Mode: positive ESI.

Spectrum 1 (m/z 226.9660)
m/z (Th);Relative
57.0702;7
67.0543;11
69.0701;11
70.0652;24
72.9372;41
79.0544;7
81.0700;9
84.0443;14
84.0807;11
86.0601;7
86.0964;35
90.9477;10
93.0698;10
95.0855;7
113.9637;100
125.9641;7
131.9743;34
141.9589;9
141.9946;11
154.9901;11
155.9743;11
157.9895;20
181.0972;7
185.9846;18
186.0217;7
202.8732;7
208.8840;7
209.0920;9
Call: Likely iron adduct ion: FeC10H5NO2+. Estimated probability 0.77. Observed at 6.5 min.

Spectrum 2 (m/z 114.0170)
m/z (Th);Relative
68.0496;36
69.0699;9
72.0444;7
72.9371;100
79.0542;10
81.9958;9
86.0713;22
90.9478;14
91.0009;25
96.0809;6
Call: Reads as inorganic or metal-containing ion. This scan alone may not settle the call. Estimated probability 0.77. Observed at 6.0 min.

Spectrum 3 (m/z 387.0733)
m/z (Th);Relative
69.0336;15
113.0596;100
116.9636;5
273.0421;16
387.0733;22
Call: Formula candidates: C16H19O9S+ (78% of fragment height). The first would be C16H18O9S as [M+H]+. Under C16H19O9S+: main product ions: 273.0421 C11H13O6S+, 116.9636 C3HO3S+, 113.0596 C6H9O2+, 69.0336 C4H5O+. Observed at 6.6 min.

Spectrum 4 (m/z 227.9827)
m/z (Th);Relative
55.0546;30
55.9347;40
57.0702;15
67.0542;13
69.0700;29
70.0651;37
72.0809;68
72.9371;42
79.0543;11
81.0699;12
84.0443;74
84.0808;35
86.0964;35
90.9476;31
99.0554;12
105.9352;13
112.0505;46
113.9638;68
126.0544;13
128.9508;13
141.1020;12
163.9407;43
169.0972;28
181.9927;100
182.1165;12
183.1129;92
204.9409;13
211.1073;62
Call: Reads as inorganic or metal-containing ion. This scan alone may not settle the call. Estimated probability 0.78. Observed at 6.9 min.

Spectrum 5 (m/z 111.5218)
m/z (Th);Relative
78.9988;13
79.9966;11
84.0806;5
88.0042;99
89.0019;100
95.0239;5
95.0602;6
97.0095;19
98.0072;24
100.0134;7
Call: Unassigned. Observed at 5.9 min.

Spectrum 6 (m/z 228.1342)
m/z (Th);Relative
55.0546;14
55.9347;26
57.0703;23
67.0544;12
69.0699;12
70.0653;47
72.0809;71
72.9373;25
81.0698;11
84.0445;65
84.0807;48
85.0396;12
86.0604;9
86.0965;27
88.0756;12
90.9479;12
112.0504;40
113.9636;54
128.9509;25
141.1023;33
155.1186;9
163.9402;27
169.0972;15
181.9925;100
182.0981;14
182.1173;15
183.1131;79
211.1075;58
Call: The ion is C10H18N3O3+. Estimated probability 0.99. Observed at 7.0 min.
Fragment ions: m/z 55.0546 C4H7+; m/z 57.0703 C4H9+; m/z 67.0544 C5H7+; m/z 69.0699 C5H9+; m/z 70.0653 C4H8N+; m/z 72.0809 C4H10N+; m/z 81.0698 C6H9+; m/z 84.0445 C4H6NO+; m/z 84.0807 C5H10N+; m/z 85.0396 C3H5N2O+; m/z 86.0604 C4H8NO+; m/z 86.0965 C5H12N+; m/z 88.0756 C4H10NO+; m/z 112.0504 C4H6N3O+; m/z 141.1023 C7H13N2O+ (loss of C3H5NO2); m/z 155.1186 C8H15N2O+ (loss of C2H3NO2); m/z 169.0972 C8H13N2O2+ (loss of C2H5NO); m/z 183.1131 C9H15N2O2+ (loss of CH3NO); m/z 211.1075 C10H15N2O3+ (loss of NH3)
Structure candidates for C10H17N3O3 [M+H]+, most likely first: Cordycedipeptide A, CCC(C)C1NC(=O)C(CC(N)=O)NC1=O (0.10); CC(C)C1NC(=O)C(CCC(N)=O)NC1=O (in silico) (0.09); CC(C)CC1NC(=O)C(CC(N)=O)NC1=O (0.07); not listed (0.74)

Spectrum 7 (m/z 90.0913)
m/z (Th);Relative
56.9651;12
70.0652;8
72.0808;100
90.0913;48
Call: Tentatively Dimethylethanolamine, CN(C)CCO or a related isomer (C4H11NO, [M+H]+). Estimated probability 0.51. Observed at 6.6 min.
Fragment ions: m/z 72.0808 C4H10N+ (loss of H2O); m/z 90.0913 C4H12NO+ (precursor)
Structure candidates for C4H11NO [M+H]+, most likely first: Dimethylethanolamine, CN(C)CCO (0.50); not listed (0.50)

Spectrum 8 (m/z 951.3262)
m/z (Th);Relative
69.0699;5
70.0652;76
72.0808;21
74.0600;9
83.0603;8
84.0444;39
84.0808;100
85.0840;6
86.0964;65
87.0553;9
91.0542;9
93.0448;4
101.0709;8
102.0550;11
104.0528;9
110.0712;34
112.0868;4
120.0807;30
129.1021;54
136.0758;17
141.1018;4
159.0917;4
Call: By mass alone: 136.0758 C8H10NO+, 129.1021 C6H13N2O+, 120.0807 C8H10N+, 110.0712 C5H8N3+, 102.0550 C4H8NO2+, 101.0709 C4H9N2O+, 91.0542 C7H7+, 87.0553 C3H7N2O+, 86.0964 C5H12N+, 84.0808 C5H10N+, 84.0444 C4H6NO+, 83.0603 C4H7N2+, 74.0600 C3H8NO+, 72.0808 C4H10N+, 70.0652 C4H8N+. Commonly read as 136.0758 (tyrosine immonium), 120.0807 (phenylalanine immonium), 110.0712 (histidine immonium), though other structures fit. Observed at 6.1 min.

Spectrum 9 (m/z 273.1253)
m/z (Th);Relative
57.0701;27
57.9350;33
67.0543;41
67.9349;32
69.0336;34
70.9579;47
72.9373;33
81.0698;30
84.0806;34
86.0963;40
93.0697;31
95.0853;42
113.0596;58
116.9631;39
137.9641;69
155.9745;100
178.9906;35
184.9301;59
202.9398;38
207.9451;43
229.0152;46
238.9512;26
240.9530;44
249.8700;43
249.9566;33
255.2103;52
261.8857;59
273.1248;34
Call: Likely iron adduct ion: FeC11H25N2O2+. Estimated probability 0.82. Observed at 5.9 min.

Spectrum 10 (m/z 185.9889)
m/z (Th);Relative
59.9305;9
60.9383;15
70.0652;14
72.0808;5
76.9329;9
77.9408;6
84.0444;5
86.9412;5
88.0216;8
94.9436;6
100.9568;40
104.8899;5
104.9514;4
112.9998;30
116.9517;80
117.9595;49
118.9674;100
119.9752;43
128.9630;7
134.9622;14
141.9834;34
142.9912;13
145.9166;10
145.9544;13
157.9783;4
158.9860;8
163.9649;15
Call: Reads as inorganic or metal-containing ion. Estimated probability 0.80. Observed at 5.9 min.

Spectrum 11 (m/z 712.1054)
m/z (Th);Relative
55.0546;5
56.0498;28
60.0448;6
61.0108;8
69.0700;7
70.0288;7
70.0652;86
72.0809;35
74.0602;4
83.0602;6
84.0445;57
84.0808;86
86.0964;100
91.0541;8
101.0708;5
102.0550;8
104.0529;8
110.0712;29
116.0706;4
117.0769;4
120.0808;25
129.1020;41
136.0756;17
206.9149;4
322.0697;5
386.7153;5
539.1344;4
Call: By mass alone: 136.0756 C8H10NO+, 129.1020 C6H13N2O+, 120.0808 C8H10N+, 110.0712 C5H8N3+, 102.0550 C4H8NO2+, 101.0708 C4H9N2O+, 91.0541 C7H7+, 86.0964 C5H12N+, 84.0808 C5H10N+, 84.0445 C4H6NO+, 83.0602 C4H7N2+, 72.0809 C4H10N+, 70.0652 C4H8N+, 70.0288 C3H4NO+, 69.0700 C5H9+, 60.0448 C2H6NO+, 56.0498 C3H6N+, 55.0546 C4H7+. Commonly read as 136.0756 (tyrosine immonium), 120.0808 (phenylalanine immonium), 110.0712 (histidine immonium), though other structures fit. Observed at 5.9 min.

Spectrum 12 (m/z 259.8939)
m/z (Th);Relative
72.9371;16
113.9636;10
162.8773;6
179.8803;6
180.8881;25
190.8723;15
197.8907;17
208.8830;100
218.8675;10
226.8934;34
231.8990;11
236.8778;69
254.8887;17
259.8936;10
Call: Reads as inorganic or metal-containing ion. Estimated probability 0.80. Observed at 6.4 min.

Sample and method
Organism: Mus musculus
Mass spectrometer: Q Exactive
Preparation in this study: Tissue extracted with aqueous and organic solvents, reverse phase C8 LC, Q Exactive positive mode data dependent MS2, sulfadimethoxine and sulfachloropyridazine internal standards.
Sample metadata: setting: jejunum; time: 12 days post infection; distance from anus: 25 cm; method: C8 reverse phase, positive mode, Q Exactive ddMS2; treatment: uninfected control; material: small intestine tissue; health: healthy
Title: Mice GIMap Small-Intestine Positive
